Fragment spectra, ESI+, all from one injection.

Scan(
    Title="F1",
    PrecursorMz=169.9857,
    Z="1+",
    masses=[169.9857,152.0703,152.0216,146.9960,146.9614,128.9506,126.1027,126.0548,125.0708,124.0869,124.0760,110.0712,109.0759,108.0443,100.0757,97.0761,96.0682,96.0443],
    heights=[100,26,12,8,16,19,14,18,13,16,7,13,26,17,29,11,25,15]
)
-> Unknown. RT 0.3 min.

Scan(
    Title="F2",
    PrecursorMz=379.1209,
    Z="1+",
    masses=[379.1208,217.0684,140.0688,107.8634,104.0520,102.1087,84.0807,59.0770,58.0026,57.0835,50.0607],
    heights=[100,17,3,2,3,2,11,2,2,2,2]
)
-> Neutral losses: C6H10O5 to 217.0684. Small ions: 84.0807 C5H10N+. Often a marker: 84.0807 (lysine or pipecolate immonium); isomers are possible. RT 0.3 min.

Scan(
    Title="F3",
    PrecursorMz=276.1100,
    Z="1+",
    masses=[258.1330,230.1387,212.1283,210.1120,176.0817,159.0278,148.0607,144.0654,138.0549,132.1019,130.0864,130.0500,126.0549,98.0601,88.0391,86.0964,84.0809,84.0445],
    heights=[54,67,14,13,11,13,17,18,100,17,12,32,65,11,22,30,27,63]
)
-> Small ions: 148.0607 C5H10NO4+, 144.0654 C6H10NO3+, 138.0549 C7H8NO2+, 132.1019 C6H14NO2+, 130.0864 C6H12NO2+, 130.0500 C5H8NO3+, 126.0549 C6H8NO2+, 98.0601 C5H8NO+, 88.0391 C3H6NO2+, 86.0964 C5H12N+, 84.0809 C5H10N+, 84.0445 C4H6NO+. Often a marker: 86.0964 (leucine or isoleucine immonium), 84.0809 (lysine or pipecolate immonium), 84.0445 (glutamate or glutamine fragment); isomers are possible. RT 0.4 min.

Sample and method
Sample origin: Rattus norvegicus
Acquired on: Q Exactive
Preparation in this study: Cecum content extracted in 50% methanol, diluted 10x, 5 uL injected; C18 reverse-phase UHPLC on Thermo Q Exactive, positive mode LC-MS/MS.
This injection: extract: 50% MeOH; setting: site MI; material: cecum; method: C18 reverse phase, positive mode, Q Exactive
Project: CMI - SEED - Cecum Metabolomics
Repository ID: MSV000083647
